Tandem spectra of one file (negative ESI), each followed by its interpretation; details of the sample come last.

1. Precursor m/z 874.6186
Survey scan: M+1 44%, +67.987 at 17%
Mz:88.8835 relInt:84
Mz:89.0252 relInt:999 assignment:C3H5O3-
Mz:91.9738 relInt:360
Mz:155.1673 relInt:102
Mz:279.2356 relInt:102 assignment:C18H31O2-
Call: Tentative composition C47H89NO11P-. This ion alone may not settle the call. Retention time: 693 s. Collision energy 27.5.

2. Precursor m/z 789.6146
Mz:78.9594 relInt:113 assignment:O3P-
Mz:91.9725 relInt:186
Mz:91.9784 relInt:173
Mz:108.8592 relInt:77
Mz:168.0440 relInt:316 assignment:C4H11NO4P-
Mz:280.9245 relInt:92
Mz:281.2489 relInt:999 assignment:C18H33O2-
Mz:282.2525 relInt:577
Mz:594.4860 relInt:84 assignment:C32H69NO6P-
Mz:729.5923 relInt:728 assignment:C41H82N2O6P- (loss of C2H4O2)
Call: Tentative composition C43H86N2O8P-. The spectrum may be mixed. Retention time: 699 s. Collision energy 27.5.

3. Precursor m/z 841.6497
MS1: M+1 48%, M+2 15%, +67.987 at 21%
Mz:78.9594 relInt:190 assignment:O3P-
Mz:91.9718 relInt:124
Mz:91.9768 relInt:438
Mz:156.9666 relInt:115
Mz:168.0443 relInt:416 assignment:C4H11NO4P-
Mz:273.8792 relInt:113
Mz:305.2502 relInt:242 assignment:C20H33O2-
Mz:331.2632 relInt:176
Mz:332.2673 relInt:195
Mz:781.6216 relInt:999 assignment:C45H86N2O6P- (loss of C2H4O2)
Call: Ion C47H90N2O8P-, likely [M+HCOO]- of C46H89N2O6P; structure open. Retention time: 714 s. Collision energy 27.5.

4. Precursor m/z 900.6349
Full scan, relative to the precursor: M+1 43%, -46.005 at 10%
Mz:87.0092 relInt:54 assignment:C3H3O3-
Mz:89.0251 relInt:999 assignment:C3H5O3-
Mz:91.9739 relInt:261
Mz:112.9869 relInt:141 assignment:C4HO4-
Mz:256.2954 relInt:65
Mz:305.2492 relInt:200 assignment:C20H33O2-
Mz:333.4153 relInt:58
Mz:385.1904 relInt:69
Mz:526.1874 relInt:61
Mz:855.2465 relInt:74
Call: Tentative composition C49H91NO11P-. This ion alone may not settle the call. Retention time: 746 s. Collision energy 27.5.

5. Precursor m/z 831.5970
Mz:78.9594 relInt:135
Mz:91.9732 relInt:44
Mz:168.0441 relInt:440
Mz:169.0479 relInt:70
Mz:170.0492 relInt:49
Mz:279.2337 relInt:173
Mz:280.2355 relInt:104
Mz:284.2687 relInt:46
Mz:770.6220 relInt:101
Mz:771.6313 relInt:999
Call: Tentative composition C45H85NO10P-. The selected precursor is its M+1 isotope peak. The spectrum may be mixed. Retention time: 757 s. Collision energy 27.5.

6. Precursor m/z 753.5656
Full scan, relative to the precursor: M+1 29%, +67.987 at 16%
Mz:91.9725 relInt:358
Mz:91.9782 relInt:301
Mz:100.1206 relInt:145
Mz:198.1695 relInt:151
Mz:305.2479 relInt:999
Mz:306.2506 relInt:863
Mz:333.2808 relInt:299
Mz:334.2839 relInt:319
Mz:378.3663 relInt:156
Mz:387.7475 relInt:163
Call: Probably PE O-38:4, C43H80NO7P, as [M-H]-. The selected precursor is its M+1 isotope peak. Retention time: 805 s. Collision energy 27.5.

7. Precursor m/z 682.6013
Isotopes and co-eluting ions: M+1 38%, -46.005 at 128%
Mz:79.0092 relInt:294
Mz:91.9759 relInt:999
Mz:267.2316 relInt:300 assignment:C17H31O2-
Mz:293.9819 relInt:298
Mz:380.3517 relInt:268 assignment:C24H46NO2-
Mz:445.7217 relInt:280
Mz:636.5945 relInt:480 assignment:C40H78NO4- (loss of CH2O2)
Call: Tentative composition C41H80NO6-. Retention time: 834 s. Collision energy 27.5.

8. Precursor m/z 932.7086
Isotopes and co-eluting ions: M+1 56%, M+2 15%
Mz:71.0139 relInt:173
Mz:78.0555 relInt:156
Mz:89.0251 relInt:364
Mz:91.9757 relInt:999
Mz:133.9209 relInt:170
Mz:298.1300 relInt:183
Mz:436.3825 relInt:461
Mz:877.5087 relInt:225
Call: Low-mass fragments fit 78.0555 C2H8NO2-, 71.0139 C3H3O2-. Retention time: 839 s. Collision energy 27.5.

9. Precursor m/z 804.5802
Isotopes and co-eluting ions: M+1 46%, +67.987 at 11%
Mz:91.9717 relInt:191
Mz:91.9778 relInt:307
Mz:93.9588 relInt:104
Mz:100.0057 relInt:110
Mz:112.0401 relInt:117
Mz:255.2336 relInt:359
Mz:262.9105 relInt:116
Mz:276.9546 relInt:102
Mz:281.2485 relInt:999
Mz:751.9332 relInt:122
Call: Probably PE O-42:7, C47H82NO7P, as [M-H]-. The selected precursor is its M+2 isotope peak. Retention time: 848 s. Collision energy 27.5.

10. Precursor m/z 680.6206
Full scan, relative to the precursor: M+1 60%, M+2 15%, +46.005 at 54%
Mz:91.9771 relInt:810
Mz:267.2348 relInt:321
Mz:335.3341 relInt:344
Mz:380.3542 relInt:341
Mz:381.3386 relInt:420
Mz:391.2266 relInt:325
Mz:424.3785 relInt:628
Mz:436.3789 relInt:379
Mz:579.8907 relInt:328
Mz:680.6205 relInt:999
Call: Tentative composition C42H82NO5-. Some main peaks are unassigned, so the spectrum may be mixed. Retention time: 911 s. Collision energy 27.5.

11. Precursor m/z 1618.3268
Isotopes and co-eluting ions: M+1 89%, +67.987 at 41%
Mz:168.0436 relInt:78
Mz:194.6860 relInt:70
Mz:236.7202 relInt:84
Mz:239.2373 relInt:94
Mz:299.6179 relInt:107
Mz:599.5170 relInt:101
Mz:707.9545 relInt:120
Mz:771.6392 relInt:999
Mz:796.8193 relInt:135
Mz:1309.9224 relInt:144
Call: Tentative composition C96H181N2O16-. This ion alone may not settle the call. Some main peaks are unassigned, so the spectrum may be mixed. Retention time: 914 s. Collision energy 27.5.

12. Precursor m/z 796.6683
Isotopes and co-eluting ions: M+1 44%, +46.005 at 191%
Mz:71.0141 relInt:529 assignment:C3H3O2-
Mz:89.0250 relInt:728 assignment:C3H5O3-
Mz:91.9729 relInt:999
Mz:91.9786 relInt:978
Mz:119.0364 relInt:498 assignment:C4H7O4-
Mz:137.0475 relInt:495 assignment:C4H9O5-
Mz:153.0234 relInt:495
Mz:463.7433 relInt:545
Call: Tentative composition C47H90NO8-. Retention time: 965 s. Collision energy 27.5.

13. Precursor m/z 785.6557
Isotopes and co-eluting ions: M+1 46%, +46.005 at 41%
Mz:78.9597 relInt:279 assignment:O3P-
Mz:91.9739 relInt:904
Mz:168.0440 relInt:551 assignment:C4H11NO4P-
Mz:183.9484 relInt:223
Mz:281.2482 relInt:999 assignment:C18H33O2-
Mz:282.2518 relInt:360
Mz:309.2207 relInt:214
Mz:399.0606 relInt:228
Mz:690.7762 relInt:219
Mz:785.6485 relInt:946 assignment:C45H90N2O6P- precursor
Call: Tentative composition C45H90N2O6P-. This ion alone may not settle the call. Retention time: 983 s. Collision energy 27.5.

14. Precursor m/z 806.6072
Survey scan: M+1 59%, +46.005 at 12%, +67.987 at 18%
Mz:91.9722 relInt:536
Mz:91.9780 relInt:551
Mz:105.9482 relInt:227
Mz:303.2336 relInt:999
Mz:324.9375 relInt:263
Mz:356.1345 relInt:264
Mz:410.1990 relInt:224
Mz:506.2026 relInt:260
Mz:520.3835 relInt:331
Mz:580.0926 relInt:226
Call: Tentative composition C47H85NO7P-. A better scan would help confirm this. Some main peaks are unassigned, so the spectrum may be mixed. Retention time: 994 s. Collision energy 27.5.

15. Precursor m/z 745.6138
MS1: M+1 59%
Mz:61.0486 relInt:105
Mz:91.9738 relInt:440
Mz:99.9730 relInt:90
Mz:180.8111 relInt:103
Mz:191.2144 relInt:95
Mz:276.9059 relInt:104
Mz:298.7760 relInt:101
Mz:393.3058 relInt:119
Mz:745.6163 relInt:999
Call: Candidate ion formulas, none certain: C43H86O7P- 0.11. Retention time: 1010 s. Collision energy 27.5.

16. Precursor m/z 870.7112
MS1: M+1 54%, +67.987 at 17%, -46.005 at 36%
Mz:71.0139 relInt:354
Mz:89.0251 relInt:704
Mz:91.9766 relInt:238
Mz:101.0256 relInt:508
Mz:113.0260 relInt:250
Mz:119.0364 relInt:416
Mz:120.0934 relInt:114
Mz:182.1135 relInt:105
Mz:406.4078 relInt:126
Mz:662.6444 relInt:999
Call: Low-mass fragments fit 113.0260 C5H5O3-, 71.0139 C3H3O2-. Retention time: 1054 s. Collision energy 27.5.

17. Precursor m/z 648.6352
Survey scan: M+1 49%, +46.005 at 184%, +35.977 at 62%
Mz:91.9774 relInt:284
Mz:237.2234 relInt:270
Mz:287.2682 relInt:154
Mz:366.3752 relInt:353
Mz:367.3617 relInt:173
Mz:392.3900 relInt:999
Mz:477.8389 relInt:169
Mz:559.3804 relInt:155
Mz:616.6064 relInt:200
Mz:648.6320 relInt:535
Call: Candidate ion formulas, none certain: C42H82NO3- 0.15. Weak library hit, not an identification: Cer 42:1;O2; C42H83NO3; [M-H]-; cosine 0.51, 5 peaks. Retention time: 1092 s. Collision energy 27.5.

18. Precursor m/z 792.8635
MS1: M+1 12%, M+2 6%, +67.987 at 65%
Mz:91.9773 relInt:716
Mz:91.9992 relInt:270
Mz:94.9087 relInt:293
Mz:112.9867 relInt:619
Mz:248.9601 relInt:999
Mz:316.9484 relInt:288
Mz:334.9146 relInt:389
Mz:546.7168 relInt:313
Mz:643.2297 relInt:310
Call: Reads as salt cluster ion (C12H12O24Na11-). Retention time: 1395 s. Collision energy 27.5.

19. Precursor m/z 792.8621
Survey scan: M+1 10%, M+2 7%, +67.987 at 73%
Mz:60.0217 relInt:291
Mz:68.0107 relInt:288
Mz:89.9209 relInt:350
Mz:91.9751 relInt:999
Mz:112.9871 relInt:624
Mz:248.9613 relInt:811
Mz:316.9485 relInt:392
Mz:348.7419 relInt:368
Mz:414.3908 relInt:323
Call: Reads as salt cluster ion (C12H12O24Na11-). Retention time: 1546 s. Collision energy 27.5.

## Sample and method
Species: Mus musculus
MS platform: Thermo Q Exactive Orbitrap
Study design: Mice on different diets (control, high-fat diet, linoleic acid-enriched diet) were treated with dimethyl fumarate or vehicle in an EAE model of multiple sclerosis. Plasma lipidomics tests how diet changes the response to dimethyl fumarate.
Material: blood plasma
Medium: linoleic acid-enriched diet
Treatment: dimethyl fumarate
This injection: chromatography: Reversed phase; Thermo Acclaim C30 (150 x 2.1mm,3um); diet: LA
Study: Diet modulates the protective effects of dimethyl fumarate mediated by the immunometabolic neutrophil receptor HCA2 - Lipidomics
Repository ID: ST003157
